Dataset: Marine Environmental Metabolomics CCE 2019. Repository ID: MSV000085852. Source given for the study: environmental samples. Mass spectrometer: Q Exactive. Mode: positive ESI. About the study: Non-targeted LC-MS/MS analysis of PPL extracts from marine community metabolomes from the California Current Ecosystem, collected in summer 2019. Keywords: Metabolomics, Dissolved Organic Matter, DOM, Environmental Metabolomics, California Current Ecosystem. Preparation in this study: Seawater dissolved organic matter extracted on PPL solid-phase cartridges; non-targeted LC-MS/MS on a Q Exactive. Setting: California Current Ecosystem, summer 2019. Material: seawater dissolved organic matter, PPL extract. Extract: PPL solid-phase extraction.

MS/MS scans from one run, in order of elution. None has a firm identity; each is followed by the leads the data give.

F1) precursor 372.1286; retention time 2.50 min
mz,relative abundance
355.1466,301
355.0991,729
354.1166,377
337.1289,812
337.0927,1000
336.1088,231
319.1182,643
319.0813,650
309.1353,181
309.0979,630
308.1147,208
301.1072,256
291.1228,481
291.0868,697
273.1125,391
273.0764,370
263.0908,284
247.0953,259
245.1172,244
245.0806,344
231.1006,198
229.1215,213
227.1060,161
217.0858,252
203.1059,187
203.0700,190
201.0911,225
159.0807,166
Ion formula C16H22NO9+; adduct and structure open.

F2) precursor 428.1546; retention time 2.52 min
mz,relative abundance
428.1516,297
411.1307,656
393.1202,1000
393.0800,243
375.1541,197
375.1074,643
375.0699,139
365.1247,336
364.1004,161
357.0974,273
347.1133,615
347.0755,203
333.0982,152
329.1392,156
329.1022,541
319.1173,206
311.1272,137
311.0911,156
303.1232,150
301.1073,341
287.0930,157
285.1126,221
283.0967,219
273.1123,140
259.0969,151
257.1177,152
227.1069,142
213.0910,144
Likely formula C19H22O10 ([M+NH4]+, ion C19H26NO10+).
Assigned peaks: m/z 213.0910 C14H13O2+; m/z 227.1069 C15H15O2+; m/z 257.1177 C16H17O3+; m/z 259.0969 C15H15O4+; m/z 273.1123 C16H17O4+; m/z 283.0967 C17H15O4+; m/z 285.1126 C17H17O4+; m/z 287.0930 C16H15O5+; m/z 301.1073 C17H17O5+; m/z 303.1232 C17H19O5+; m/z 329.1022 C18H17O6+; m/z 333.0982 C17H17O7+; m/z 347.1133 C18H19O7+; m/z 357.0974 C19H17O7+; m/z 365.1247 C18H21O8+; m/z 375.1541 C16H25NO9+•; m/z 393.1202 C19H21O9+; m/z 411.1307 C19H23O10+; m/z 428.1516 C19H26NO10+ (precursor)

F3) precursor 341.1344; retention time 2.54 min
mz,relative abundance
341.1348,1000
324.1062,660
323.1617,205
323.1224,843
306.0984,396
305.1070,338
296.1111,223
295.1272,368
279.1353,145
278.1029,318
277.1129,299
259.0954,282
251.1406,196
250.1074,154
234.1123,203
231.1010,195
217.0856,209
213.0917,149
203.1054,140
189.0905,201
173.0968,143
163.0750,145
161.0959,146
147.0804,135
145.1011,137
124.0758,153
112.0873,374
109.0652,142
Ion formula C15H21N2O7+; adduct and structure open. This ion alone may not settle the call.

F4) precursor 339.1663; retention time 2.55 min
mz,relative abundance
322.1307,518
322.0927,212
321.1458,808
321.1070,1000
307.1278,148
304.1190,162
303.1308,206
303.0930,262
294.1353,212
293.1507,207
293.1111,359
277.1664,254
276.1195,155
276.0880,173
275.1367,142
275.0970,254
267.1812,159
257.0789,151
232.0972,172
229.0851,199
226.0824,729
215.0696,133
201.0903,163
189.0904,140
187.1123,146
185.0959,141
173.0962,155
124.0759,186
Low-mass fragments fit 173.0962 C12H13O+, 124.0759 C7H10NO+.

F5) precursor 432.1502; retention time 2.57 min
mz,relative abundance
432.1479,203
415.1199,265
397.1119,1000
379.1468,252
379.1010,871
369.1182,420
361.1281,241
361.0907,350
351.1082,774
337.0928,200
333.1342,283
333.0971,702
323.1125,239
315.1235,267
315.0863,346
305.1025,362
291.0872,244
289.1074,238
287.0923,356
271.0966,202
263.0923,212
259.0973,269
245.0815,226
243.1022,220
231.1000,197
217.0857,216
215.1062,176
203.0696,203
Likely formula C18H22O11 ([M+NH4]+, ion C18H26NO11+).

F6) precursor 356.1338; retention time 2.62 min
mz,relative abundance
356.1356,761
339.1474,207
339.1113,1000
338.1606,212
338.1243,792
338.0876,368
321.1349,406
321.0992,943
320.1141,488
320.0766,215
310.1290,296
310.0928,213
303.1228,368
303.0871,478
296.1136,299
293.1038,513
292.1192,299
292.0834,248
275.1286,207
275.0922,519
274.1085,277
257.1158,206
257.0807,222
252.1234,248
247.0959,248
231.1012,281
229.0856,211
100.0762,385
Ion formula C16H22NO8+; adduct and structure open.
Assigned peaks: m/z 100.0762 C5H10NO+; m/z 252.1234 C13H18NO4+; m/z 274.1085 C15H16NO4+; m/z 275.0922 C15H15O5+; m/z 292.0834 C14H14NO6+; m/z 292.1192 C15H18NO5+; m/z 293.1038 C15H17O6+; m/z 296.1136 C14H18NO6+; m/z 303.0871 C16H15O6+; m/z 310.0928 C14H16NO7+; m/z 310.1290 C15H20NO6+; m/z 320.1141 C16H18NO6+; m/z 338.1243 C16H20NO7+; m/z 356.1356 C16H22NO8+ (precursor)

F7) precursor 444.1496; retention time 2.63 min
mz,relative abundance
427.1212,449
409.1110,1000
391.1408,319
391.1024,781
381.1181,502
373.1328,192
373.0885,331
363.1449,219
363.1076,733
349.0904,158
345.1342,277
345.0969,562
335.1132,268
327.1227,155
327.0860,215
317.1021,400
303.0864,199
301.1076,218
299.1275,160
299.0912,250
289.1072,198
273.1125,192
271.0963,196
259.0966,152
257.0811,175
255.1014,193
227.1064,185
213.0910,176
Likely formula C19H22O11 ([M+NH4]+, ion C19H26NO11+).

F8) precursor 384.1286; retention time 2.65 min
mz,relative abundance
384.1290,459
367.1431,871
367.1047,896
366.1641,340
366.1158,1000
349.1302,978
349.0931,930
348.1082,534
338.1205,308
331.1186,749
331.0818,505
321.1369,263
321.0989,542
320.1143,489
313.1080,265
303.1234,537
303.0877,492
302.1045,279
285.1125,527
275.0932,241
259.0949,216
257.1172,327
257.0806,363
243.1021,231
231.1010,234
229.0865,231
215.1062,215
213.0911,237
Ion formula probably C17H22NO9+.
Assigned peaks: m/z 213.0911 C14H13O2+; m/z 229.0865 C14H13O3+; m/z 243.1021 C15H15O3+; m/z 257.1172 C16H17O3+; m/z 275.0932 C15H15O5+; m/z 303.0877 C16H15O6+; m/z 320.1143 C16H18NO6+; m/z 321.0989 C16H17O7+; m/z 331.0818 C17H15O7+; m/z 348.1082 C17H18NO7+; m/z 349.0931 C17H17O8+; m/z 367.1047 C17H19O9+; m/z 384.1290 C17H22NO9+ (precursor)

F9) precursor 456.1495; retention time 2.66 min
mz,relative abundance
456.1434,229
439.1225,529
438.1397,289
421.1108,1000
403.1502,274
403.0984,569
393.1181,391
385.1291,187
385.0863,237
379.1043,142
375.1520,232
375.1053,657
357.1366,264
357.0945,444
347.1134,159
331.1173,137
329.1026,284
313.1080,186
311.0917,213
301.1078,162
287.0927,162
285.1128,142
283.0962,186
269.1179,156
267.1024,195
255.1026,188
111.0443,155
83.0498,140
Ion formula probably C20H26NO11+.

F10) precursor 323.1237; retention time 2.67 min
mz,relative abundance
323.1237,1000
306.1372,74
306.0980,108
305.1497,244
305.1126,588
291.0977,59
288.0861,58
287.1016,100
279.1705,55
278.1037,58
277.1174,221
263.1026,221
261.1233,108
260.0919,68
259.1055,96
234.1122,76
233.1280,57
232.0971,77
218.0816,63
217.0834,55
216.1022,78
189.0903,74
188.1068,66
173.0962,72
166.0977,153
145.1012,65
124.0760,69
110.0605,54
Ion formula C15H19N2O6+; adduct and structure open.

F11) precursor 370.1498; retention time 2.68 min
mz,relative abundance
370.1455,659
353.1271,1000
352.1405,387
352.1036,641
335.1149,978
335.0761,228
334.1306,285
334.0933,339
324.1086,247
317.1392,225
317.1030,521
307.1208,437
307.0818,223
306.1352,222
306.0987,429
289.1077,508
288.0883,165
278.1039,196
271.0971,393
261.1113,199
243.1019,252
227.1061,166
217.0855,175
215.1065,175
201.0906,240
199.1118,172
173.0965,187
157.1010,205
Precursor loses H2O to 352.1405, H2O + NH3 to 335.1149, 2 H2O to 334.1306, C2H6O to 324.1086.

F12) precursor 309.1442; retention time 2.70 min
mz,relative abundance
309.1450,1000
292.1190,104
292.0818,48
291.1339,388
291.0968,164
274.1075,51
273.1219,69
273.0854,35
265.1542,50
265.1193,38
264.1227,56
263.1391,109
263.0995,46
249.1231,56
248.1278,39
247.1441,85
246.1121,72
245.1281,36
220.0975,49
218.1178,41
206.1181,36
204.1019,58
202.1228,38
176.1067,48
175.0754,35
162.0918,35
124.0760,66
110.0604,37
Ion formula C15H21N2O5+; adduct and structure open.

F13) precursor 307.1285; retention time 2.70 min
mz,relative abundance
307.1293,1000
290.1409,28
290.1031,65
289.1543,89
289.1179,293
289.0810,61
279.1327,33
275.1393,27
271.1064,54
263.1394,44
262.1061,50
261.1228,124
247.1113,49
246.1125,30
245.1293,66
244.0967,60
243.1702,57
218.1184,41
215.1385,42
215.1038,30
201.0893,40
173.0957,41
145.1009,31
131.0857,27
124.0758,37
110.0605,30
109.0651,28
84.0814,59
Ion formula C15H19N2O5+; adduct and structure open. A better scan would help confirm this.

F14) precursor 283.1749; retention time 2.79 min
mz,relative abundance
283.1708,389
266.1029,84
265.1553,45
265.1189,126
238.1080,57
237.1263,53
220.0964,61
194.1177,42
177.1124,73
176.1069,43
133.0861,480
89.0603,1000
[M+H]+ of C12H26O7, probably Hexaethylene glycol, OCCOCCOCCOCCOCCOCCO.
Candidates for C12H26O7 [M+H]+, with the chance of each: 81% Hexaethylene glycol, OCCOCCOCCOCCOCCOCCO; 19% other
Assigned peaks: m/z 89.0603 C4H9O2+ (piece *CCOCCO); m/z 133.0861 C6H13O3+ (piece *CCOCCOCCO); m/z 177.1124 C8H17O4+ (piece *CCOCCOCCOCCO)

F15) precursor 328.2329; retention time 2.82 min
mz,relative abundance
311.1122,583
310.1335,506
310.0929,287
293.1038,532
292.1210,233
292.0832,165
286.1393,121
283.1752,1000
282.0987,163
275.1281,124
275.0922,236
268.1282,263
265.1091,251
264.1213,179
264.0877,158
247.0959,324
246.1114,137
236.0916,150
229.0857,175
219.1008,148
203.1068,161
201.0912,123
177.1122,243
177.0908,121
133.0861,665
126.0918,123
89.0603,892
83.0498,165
Likely formula C14H30O7 ([M+NH4]+, ion C14H34NO7+). Some main peaks are unassigned, so the spectrum may be mixed.

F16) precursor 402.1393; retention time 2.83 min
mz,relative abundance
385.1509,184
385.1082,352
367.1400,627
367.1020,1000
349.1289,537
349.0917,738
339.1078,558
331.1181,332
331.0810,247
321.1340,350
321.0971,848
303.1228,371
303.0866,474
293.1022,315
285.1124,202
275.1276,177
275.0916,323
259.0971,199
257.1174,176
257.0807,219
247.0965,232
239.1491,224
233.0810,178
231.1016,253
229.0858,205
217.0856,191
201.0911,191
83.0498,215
Likely formula C17H20O10 ([M+NH4]+, ion C17H24NO10+).
Assigned peaks: m/z 83.0498 C5H7O+; m/z 201.0911 C13H13O2+; m/z 229.0858 C14H13O3+; m/z 231.1016 C14H15O3+; m/z 233.0810 C13H13O4+; m/z 247.0965 C14H15O4+; m/z 257.1174 C16H17O3+; m/z 259.0971 C15H15O4+; m/z 275.0916 C15H15O5+; m/z 293.1022 C15H17O6+; m/z 303.0866 C16H15O6+; m/z 321.0971 C16H17O7+; m/z 339.1078 C16H19O8+

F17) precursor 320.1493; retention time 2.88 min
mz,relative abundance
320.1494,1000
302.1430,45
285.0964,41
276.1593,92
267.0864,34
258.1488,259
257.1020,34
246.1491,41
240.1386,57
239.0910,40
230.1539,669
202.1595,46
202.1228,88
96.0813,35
Likely formula C17H21NO5 ([M+H]+, ion C17H22NO5+).
Assigned peaks: m/z 96.0813 C6H10N+; m/z 202.1228 C13H16NO+; m/z 202.1595 C14H20N+; m/z 230.1539 C15H20NO+; m/z 240.1386 C16H18NO+; m/z 246.1491 C15H20NO2+; m/z 258.1488 C16H20NO2+; m/z 320.1494 C17H22NO5+ (precursor)

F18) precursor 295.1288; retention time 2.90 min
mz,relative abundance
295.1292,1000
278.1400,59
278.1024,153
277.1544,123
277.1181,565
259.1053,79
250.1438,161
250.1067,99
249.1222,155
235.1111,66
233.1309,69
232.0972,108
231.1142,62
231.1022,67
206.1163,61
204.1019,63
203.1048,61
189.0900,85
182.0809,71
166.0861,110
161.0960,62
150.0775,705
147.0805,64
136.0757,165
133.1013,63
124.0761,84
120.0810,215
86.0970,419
Tentatively NC(=O)CCC(NC(Cc1ccccc1)C(=O)O)C(=O)O or a related isomer (C14H18N2O5, [M+H]+).
Candidates for C14H18N2O5 [M+H]+, with the chance of each: 26% NC(=O)CCC(NC(Cc1ccccc1)C(=O)O)C(=O)O; 5% Glutamylphenylalanine, NC(CCC(=O)NC(Cc1ccccc1)C(=O)O)C(=O)O; 69% other
Assigned peaks: m/z 86.0970 C5H12N+; m/z 120.0810 C8H10N+; m/z 124.0761 C7H10NO+; m/z 133.1013 C10H13+; m/z 136.0757 C8H10NO+; m/z 147.0805 C10H11O+; m/z 150.0775 C5H12NO4+; m/z 161.0960 C11H13O+; m/z 166.0861 C9H12NO2+; m/z 182.0809 C9H12NO3+; m/z 204.1019 C12H14NO2+; m/z 231.1142 C13H15N2O2+; m/z 232.0972 C13H14NO3+; m/z 278.1024 C14H16NO5+; m/z 295.1292 C14H19N2O5+ (precursor)

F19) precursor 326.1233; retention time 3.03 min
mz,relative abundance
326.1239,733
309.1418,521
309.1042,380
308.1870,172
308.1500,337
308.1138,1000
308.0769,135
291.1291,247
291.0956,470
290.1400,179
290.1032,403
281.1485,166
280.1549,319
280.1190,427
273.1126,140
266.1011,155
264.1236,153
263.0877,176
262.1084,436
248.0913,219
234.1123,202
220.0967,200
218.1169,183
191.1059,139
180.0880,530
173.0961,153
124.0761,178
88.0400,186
Likely formula C15H19NO7 ([M+H]+, ion C15H20NO7+).
Candidates for C15H19NO7 [M+H]+, with the chance of each: 10% O=C(O)CCCC(NC(Cc1ccc(O)cc1)C(=O)O)C(=O)O; 90% other
Assigned peaks: m/z 88.0400 C3H6NO2+; m/z 124.0761 C7H10NO+; m/z 173.0961 C12H13O+; m/z 180.0880 C6H14NO5+; m/z 220.0967 C12H14NO3+; m/z 234.1123 C13H16NO3+; m/z 262.1084 C14H16NO4+; m/z 264.1236 C14H18NO4+; m/z 280.1190 C14H18NO5+; m/z 290.1032 C15H16NO5+; m/z 308.1138 C15H18NO6+; m/z 326.1239 C15H20NO7+ (precursor)
